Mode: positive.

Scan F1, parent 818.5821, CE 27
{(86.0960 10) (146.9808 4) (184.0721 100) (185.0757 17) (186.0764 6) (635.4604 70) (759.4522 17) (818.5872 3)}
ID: Likely the lipid PC 36:3;O2 (C44H82NO10P, [M+H]+). What was isolated is the M+2 isotope of that ion. The spectrum may be mixed. RT 7.2 min.

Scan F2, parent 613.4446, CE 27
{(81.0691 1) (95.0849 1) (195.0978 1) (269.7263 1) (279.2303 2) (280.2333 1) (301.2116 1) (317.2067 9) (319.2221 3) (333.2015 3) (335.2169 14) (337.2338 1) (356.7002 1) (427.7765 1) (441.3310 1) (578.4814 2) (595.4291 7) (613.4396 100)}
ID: Ion formula probably C36H62NaO6+. RT 7.2 min.
Fragment ions: m/z 613.4396 C36H62NaO6+ (precursor) | m/z 595.4291 C36H60NaO5+ (loss of H2O) | m/z 441.3310 C27H46NaO3+ | m/z 337.2338 C18H34NaO4+ | m/z 335.2169 C18H32NaO4+ | m/z 333.2015 C18H30NaO4+ | m/z 319.2221 C18H32NaO3+ | m/z 317.2067 C18H30NaO3+ | m/z 301.2116 C18H30NaO2+ | m/z 279.2303 C18H31O2+ | m/z 195.0978 C9H16NaO3+ | m/z 95.0849 C7H11+ | m/z 81.0691 C6H9+

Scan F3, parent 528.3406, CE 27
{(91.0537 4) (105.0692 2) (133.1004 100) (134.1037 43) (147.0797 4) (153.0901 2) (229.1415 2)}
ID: C32H47O6+; most likely C32H46O6 as [M+H]+. No structure assigned. What was isolated is the M+1 isotope of that ion. RT 7.2 min.

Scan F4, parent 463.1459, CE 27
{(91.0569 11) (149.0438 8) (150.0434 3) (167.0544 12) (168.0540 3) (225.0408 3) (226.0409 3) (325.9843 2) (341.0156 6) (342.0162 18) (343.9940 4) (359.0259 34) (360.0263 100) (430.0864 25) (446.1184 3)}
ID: Reads as siloxane background ion. RT 7.2 min.

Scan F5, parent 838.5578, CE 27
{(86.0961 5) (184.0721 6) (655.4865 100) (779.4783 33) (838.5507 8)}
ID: Likely the lipid PC 36:3;O2 (C44H82NO10P, [M+Na]+). Another ion of the same compound would help confirm this. RT 7.3 min.
Fragment ions: m/z 838.5507 C44H82NNaO10P+ (precursor) | m/z 779.4783 C41H73NaO10P+ (loss of C3H9N) | m/z 86.0961 C5H12N+

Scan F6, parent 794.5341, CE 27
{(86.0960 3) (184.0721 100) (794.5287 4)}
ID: Likely the lipid PC 36:6;O (C44H76NO9P, [M+H]+). RT 7.3 min.
Fragment ions: m/z 794.5287 C44H77NO9P+ (precursor) | m/z 184.0721 C5H15NO4P+

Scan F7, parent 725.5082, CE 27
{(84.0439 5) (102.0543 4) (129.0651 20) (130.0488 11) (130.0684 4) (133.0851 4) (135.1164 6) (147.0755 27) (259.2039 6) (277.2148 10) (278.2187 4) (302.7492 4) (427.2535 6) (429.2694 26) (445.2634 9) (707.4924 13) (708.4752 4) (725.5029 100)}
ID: Neutral losses: H2O to 707.4924. Low-mass fragments fit 147.0755 C5H11N2O3+, 135.1164 C10H15+, 133.0851 C6H13O3+, 130.0488 C5H8NO3+, 129.0651 C5H9N2O2+, 102.0543 C4H8NO2+, 84.0439 C4H6NO+. Formula: undetermined. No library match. RT 7.3 min.

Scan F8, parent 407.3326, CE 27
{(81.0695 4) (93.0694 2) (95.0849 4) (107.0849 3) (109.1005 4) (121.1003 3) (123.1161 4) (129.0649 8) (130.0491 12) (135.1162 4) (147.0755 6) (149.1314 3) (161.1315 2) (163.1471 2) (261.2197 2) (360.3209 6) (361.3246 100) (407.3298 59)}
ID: Neutral losses: CH2O2 to 361.3246. Low-mass fragments fit 147.0755 C5H11N2O3+, 130.0491 C5H8NO3+, 129.0649 C5H9N2O2+. Formula: undetermined. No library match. RT 7.3 min.

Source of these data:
Sample origin: Helicoverpa armigera
Mass spectrometer: Thermo Fusion Tribrid Orbitrap
Study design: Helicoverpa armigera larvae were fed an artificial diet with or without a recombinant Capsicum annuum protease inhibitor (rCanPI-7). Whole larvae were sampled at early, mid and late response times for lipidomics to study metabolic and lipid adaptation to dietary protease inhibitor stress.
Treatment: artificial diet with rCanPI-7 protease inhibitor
Material: whole larvae
Time: early response (0.5-6 h)
Medium: artificial diet
Method: positive mode
Data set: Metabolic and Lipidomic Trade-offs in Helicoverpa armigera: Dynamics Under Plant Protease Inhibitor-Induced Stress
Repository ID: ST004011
